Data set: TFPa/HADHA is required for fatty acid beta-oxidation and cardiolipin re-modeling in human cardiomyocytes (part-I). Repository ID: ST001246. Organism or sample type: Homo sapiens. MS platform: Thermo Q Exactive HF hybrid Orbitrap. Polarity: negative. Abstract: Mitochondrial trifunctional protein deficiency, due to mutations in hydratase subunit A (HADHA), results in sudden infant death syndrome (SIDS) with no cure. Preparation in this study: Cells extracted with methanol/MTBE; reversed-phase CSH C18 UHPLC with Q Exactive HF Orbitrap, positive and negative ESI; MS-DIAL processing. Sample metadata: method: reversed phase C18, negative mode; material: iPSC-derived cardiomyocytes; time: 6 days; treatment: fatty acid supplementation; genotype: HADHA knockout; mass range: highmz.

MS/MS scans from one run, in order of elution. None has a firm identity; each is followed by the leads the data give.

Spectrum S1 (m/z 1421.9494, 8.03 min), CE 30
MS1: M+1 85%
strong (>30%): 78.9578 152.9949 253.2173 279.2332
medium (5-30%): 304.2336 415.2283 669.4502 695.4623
Ion C79H139O17P2-, likely [M-H]- of C79H140O17P2; structure open. Class: Glycerophospholipids. Confidence 0.72.
Fragment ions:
152.9949 = C3H6O5P-
253.2173 = C16H29O2-
279.2332 = C18H31O2-
415.2283 = C28H31O3-

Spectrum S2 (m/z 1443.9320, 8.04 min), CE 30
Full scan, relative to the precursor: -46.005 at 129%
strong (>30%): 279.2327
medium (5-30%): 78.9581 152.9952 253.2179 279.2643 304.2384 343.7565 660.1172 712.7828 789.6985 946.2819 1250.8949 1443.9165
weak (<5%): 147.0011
Tentative composition C79H138NaO17P2-. Class: Glycerophospholipids. This ion alone may not settle the call. Confidence 0.79.
Fragment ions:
78.9581 = O3P-
253.2179 = C16H29O2-
279.2327 = C18H31O2-
1443.9165 = C79H138NaO17P2- (precursor)

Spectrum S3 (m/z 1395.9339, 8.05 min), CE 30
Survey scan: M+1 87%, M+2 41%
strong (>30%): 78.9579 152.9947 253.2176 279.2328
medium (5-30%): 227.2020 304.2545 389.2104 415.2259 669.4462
Tentative composition C77H137O17P2-. Confidence 0.53.
Fragment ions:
227.2020 = C14H27O2-
253.2176 = C16H29O2-
279.2328 = C18H31O2-

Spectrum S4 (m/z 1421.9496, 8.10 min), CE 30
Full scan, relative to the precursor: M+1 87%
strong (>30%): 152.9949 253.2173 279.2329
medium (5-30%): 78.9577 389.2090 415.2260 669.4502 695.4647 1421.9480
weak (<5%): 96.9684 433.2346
Ion C79H139O17P2-, likely [M-H]- of C79H140O17P2; structure open. Class: Glycerophospholipids. Confidence 0.73.
Fragment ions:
152.9949 = C3H6O5P-
253.2173 = C16H29O2-
279.2329 = C18H31O2-
389.2090 = C19H34O6P-
433.2346 = C21H38O7P-
1421.9480 = C79H139O17P2- (precursor)

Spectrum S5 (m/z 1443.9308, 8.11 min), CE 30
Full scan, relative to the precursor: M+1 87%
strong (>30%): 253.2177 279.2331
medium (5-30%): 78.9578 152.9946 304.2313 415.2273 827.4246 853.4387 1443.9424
Tentative composition C79H138NaO17P2-. Class: Glycerophospholipids. This ion alone may not settle the call. Confidence 0.79.
Fragment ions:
253.2177 = C16H29O2-
279.2331 = C18H31O2-
1443.9424 = C79H138NaO17P2- (precursor)

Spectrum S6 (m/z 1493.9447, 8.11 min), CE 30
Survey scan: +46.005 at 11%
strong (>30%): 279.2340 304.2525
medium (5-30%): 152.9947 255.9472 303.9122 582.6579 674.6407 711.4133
Tentatively the lipid CL 74:10 (C83H142O17P2, [M+Na-2H]-). This ion alone may not settle the call. Confidence 0.69.
Fragment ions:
279.2340 = C18H31O2-
303.9122 = C4HO14P-•

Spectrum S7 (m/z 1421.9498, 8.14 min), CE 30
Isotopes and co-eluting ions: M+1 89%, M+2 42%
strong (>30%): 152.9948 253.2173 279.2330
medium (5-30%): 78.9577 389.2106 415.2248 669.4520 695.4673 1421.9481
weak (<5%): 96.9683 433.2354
Ion C79H139O17P2-, likely [M-H]- of C79H140O17P2; structure open. Class: Glycerophospholipids. Confidence 0.73.
Fragment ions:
152.9948 = C3H6O5P-
253.2173 = C16H29O2-
279.2330 = C18H31O2-
415.2248 = C21H36O6P-
433.2354 = C21H38O7P-
1421.9481 = C79H139O17P2- (precursor)

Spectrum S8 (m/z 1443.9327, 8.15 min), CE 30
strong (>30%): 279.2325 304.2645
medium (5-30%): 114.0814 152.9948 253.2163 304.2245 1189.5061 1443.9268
Tentative composition C79H138NaO17P2-. Class: Glycerophospholipids. This ion alone may not settle the call. Confidence 0.79.
Fragment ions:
253.2163 = C16H29O2-
279.2325 = C18H31O2-
1443.9268 = C79H138NaO17P2- (precursor)
